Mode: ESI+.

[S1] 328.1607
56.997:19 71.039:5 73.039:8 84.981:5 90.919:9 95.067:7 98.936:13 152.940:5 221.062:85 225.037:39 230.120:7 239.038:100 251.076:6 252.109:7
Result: Unknown. Observed at 42.5 min.

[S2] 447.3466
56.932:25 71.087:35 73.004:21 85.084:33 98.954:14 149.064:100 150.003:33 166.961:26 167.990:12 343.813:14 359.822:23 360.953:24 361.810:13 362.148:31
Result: Best ion formula, uncertain: C28H47O4+. Some main peaks are unassigned, so the spectrum may be mixed. Observed at 42.5 min.

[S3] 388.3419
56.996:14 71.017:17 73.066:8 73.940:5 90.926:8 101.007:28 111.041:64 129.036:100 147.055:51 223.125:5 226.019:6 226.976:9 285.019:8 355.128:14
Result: Best ion formula, uncertain: C22H46NO4+. Some main peaks are unassigned, so the spectrum may be mixed. Observed at 42.5 min.

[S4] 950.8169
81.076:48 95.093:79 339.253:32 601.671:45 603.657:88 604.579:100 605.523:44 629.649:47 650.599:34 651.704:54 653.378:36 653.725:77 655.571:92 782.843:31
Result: Ion formula C61H108NO6+; adduct and structure open. Observed at 42.5 min.

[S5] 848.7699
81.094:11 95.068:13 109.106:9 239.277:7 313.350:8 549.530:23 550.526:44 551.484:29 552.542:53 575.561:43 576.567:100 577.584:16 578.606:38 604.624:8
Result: Best ion formula, uncertain: C53H102NO6+. Observed at 42.5 min.

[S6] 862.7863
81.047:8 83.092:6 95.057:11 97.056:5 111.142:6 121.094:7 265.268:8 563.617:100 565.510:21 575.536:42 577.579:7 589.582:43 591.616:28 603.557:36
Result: Best ion formula, uncertain: C54H104NO6+. Observed at 42.5 min.

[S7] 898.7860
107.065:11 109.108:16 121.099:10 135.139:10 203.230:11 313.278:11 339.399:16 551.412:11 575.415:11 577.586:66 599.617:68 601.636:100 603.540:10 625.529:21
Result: Best ion formula, uncertain: C57H104NO6+. Observed at 42.5 min.

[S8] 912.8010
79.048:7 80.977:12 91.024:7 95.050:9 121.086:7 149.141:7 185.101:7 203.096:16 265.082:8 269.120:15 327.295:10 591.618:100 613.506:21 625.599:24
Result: Best ion formula, uncertain: C58H106NO6+. Observed at 42.5 min.

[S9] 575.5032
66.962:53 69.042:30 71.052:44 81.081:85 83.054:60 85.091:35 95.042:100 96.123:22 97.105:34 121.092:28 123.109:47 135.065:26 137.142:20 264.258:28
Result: Ion formula C37H67O4+; adduct and structure open. This scan alone may not settle the call. Some main peaks are unassigned, so the spectrum may be mixed. Observed at 42.5 min.

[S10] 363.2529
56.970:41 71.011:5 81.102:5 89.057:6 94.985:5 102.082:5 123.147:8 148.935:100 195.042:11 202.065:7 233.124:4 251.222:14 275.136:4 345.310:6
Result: Best ion formula, uncertain: C22H35O4+. Some main peaks are unassigned, so the spectrum may be mixed. Observed at 42.5 min.

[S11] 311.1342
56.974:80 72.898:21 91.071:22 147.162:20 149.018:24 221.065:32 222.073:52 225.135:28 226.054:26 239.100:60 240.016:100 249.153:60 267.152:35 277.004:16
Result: Reads as siloxane background ion. This scan alone may not settle the call. Observed at 42.5 min.

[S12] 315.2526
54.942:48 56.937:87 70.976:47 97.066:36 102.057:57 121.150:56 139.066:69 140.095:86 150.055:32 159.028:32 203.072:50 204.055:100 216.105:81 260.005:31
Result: Best ion formula, uncertain: C18H35O4+. This scan alone may not settle the call. Some main peaks are unassigned, so the spectrum may be mixed. Observed at 42.5 min.

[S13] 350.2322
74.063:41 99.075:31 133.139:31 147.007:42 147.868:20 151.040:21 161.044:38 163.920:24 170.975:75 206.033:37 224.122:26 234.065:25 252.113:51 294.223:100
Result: Best ion formula, uncertain: C20H32NO4+. Some main peaks are unassigned, so the spectrum may be mixed. Observed at 42.5 min.

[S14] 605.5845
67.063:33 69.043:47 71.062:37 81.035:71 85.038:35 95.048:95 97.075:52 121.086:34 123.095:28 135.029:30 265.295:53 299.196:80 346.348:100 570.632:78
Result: No annotation. Observed at 42.5 min.

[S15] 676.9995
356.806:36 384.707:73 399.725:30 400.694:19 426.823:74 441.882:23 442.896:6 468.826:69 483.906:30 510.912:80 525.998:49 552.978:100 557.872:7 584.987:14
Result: Reads as inorganic or metal-containing ion. Observed at 42.5 min.

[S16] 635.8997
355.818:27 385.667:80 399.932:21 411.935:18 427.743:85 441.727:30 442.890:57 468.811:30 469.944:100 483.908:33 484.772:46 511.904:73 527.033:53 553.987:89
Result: Reads as inorganic or metal-containing ion. Observed at 42.5 min.

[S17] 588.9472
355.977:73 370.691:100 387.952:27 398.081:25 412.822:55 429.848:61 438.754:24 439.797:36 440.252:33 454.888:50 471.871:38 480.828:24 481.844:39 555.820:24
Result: Reads as inorganic or metal-containing ion. Observed at 42.5 min.

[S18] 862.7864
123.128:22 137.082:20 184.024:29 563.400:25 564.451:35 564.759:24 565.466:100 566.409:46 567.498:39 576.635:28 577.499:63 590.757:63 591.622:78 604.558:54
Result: Best ion formula, uncertain: C54H104NO6+. Some main peaks are unassigned, so the spectrum may be mixed. Observed at 42.5 min.

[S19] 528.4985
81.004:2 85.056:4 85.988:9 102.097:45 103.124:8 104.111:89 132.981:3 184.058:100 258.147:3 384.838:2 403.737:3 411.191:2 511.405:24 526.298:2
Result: Best ion formula, uncertain: C32H66NO4+. Some main peaks are unassigned, so the spectrum may be mixed. Observed at 42.5 min.

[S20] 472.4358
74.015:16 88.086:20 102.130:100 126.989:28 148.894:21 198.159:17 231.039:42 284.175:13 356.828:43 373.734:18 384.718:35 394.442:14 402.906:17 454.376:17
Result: Best ion formula, uncertain: C28H58NO4+. Some main peaks are unassigned, so the spectrum may be mixed. Observed at 42.5 min.

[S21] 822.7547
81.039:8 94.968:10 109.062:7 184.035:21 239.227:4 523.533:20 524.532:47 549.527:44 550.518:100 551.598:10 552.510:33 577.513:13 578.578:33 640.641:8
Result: Best ion formula, uncertain: C51H100NO6+. Observed at 42.5 min.

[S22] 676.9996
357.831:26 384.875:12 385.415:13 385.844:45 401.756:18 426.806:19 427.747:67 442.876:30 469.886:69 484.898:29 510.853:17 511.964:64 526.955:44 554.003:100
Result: Reads as inorganic or metal-containing ion. Observed at 42.5 min.

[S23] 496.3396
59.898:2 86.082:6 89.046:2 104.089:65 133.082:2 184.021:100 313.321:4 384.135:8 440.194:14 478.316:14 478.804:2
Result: Best ion formula, uncertain: C24H51NO7P+. This scan alone may not settle the call. Some main peaks are unassigned, so the spectrum may be mixed. Observed at 42.5 min.

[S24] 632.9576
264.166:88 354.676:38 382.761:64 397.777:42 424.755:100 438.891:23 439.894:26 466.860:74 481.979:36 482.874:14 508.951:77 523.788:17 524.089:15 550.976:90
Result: Reads as inorganic or metal-containing ion. Observed at 42.5 min.

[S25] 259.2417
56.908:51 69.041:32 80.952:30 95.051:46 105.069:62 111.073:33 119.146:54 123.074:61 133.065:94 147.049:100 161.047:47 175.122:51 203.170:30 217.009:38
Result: Unassigned. Observed at 42.5 min.

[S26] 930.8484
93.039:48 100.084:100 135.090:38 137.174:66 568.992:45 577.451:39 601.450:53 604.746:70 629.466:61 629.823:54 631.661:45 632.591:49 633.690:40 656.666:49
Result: Best ion formula, uncertain: C59H112NO6+. Observed at 42.5 min.

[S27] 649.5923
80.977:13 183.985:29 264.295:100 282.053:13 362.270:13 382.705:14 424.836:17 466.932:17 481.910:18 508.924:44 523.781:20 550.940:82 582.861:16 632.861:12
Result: Best ion formula, uncertain: C45H77O2+. This ion alone may not settle the call. Some main peaks are unassigned, so the spectrum may be mixed. Observed at 42.5 min.

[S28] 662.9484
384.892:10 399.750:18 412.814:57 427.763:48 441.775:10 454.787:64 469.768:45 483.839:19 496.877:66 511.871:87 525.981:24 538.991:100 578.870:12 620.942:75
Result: Reads as inorganic or metal-containing ion. Observed at 42.5 min.

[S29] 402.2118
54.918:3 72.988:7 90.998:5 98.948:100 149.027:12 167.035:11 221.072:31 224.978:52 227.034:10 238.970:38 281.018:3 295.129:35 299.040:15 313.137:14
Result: Reads as siloxane background ion. This scan alone may not settle the call. Observed at 42.5 min.

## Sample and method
Species: Homo sapiens
Acquired on: Orbitrap Eclipse
Sample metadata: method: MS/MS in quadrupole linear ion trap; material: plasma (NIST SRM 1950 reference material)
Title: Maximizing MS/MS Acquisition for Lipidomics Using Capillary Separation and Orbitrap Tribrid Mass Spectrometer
Tags: lipidomics, nanoLC, tribrid instrument
